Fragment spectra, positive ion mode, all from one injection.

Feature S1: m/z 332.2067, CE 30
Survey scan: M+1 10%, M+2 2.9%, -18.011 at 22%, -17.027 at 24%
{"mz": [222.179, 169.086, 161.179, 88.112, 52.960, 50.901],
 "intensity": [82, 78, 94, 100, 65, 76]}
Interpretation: The ion is C16H30NO6+. A better scan would help confirm this. Some main peaks are unassigned, so the spectrum may be mixed. tR 1750 s.

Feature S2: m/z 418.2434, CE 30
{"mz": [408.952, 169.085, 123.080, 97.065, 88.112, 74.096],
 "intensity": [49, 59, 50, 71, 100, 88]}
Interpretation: Best ion formula, uncertain: C20H36NO8+. Another ion of the same compound would help confirm this. (p = 0.77) The spectrum may be mixed. tR 1750 s.

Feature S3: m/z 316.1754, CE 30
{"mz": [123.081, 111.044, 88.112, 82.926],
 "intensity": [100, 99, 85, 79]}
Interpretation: Best ion formula, uncertain: C15H26NO6+. (p = 0.90) The spectrum may be mixed. tR 1749 s.

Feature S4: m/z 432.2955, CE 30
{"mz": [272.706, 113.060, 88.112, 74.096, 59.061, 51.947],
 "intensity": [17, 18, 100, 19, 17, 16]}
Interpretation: Low-mass fragments fit 88.112 C5H14N+, 74.096 C4H12N+, 59.061 C2H7N2+. The spectrum may be mixed. tR 1749 s.

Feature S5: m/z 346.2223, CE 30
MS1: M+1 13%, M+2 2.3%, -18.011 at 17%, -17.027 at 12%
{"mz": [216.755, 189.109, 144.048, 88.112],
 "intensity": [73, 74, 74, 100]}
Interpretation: Best ion formula, uncertain: C17H32NO6+. A better scan would help confirm this. Some main peaks are unassigned, so the spectrum may be mixed. tR 1750 s.

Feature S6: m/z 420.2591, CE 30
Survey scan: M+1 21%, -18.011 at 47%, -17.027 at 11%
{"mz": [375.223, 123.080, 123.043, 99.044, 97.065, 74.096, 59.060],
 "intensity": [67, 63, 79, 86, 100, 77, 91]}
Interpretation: Best ion formula, uncertain: C20H38NO8+. A better scan would help confirm this. (p = 0.84). tR 1750 s.

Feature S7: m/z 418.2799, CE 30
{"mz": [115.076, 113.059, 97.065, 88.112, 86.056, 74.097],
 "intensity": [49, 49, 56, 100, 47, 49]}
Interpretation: Assigned ions: 113.059 C6H9O2+, 97.065 C6H9O+, 88.112 C5H14N+. Best ion formula, uncertain: C21H40NO7+. (p = 0.78) The spectrum may be mixed. tR 1749 s.

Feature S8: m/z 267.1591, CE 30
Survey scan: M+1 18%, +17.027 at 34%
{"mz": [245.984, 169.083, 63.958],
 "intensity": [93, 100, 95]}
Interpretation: The ion is C15H23O4+. A better scan would help confirm this. Some main peaks are unassigned, so the spectrum may be mixed. tR 1749 s.

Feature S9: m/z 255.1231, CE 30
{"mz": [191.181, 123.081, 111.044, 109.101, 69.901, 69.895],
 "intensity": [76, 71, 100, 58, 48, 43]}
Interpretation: Best ion formula, uncertain: C13H19O5+. A better scan would help confirm this. (p = 0.85) The spectrum may be mixed. tR 1749 s.

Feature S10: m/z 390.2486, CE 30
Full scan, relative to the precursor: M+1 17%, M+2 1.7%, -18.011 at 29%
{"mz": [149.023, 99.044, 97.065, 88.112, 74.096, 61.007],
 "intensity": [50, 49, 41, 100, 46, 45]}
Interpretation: Fragments: 149.023 C8H5O3+, 99.044 C5H7O2+, 97.065 C6H9O+, 88.112 C5H14N+, 74.096 C4H12N+. Best ion formula, uncertain: C19H36NO7+. (p = 0.79). tR 1749 s.

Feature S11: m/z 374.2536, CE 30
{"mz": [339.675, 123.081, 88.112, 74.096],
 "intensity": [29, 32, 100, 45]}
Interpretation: Best ion formula, uncertain: C19H36NO6+. (p = 0.64) The spectrum may be mixed. tR 1750 s.

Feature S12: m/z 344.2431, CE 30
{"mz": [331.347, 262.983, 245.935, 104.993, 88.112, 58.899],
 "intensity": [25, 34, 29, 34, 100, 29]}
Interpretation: Best ion formula, uncertain: C18H34NO5+. A better scan would help confirm this. Some main peaks are unassigned, so the spectrum may be mixed. The spectrum may be mixed. tR 1749 s.

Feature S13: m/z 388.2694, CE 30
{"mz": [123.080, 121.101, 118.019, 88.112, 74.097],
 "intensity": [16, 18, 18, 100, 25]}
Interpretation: Best ion formula, uncertain: C20H38NO6+. A better scan would help confirm this. (p = 0.77) The spectrum may be mixed. tR 1749 s.

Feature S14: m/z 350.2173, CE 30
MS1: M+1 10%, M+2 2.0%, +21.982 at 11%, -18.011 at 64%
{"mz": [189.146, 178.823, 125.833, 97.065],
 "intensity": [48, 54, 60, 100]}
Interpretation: Best ion formula, uncertain: C16H32NO7+. A better scan would help confirm this. Some main peaks are unassigned, so the spectrum may be mixed. tR 1749 s.

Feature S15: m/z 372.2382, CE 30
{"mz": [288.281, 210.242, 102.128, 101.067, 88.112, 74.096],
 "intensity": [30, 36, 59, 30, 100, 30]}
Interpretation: Best ion formula, uncertain: C19H34NO6+. A better scan would help confirm this. (p = 0.86) The spectrum may be mixed. tR 1749 s.

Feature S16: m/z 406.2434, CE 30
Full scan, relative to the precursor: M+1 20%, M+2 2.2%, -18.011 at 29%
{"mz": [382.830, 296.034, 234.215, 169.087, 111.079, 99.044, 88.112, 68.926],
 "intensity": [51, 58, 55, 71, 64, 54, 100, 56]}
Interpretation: Best ion formula, uncertain: C19H36NO8+. A better scan would help confirm this. Some main peaks are unassigned, so the spectrum may be mixed. tR 1750 s.

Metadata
Sample origin: Caenorhabditis elegans
Mass spectrometer: Thermo Orbitrap ID-X Tribrid
This injection: method: positive mode lipidomics, C18; medium: NGM plates with OP50, 51 mM NaCl; material: whole worms (day 1 adults); time: day 1 adult; genotype: osm-8(dr170) ptr-23(dr180) double mutant; chromatography: Reversed phase; Thermo Accucore Vanquish C18+ UHPLC (100 x 2.1mm, 1.5um)
Title: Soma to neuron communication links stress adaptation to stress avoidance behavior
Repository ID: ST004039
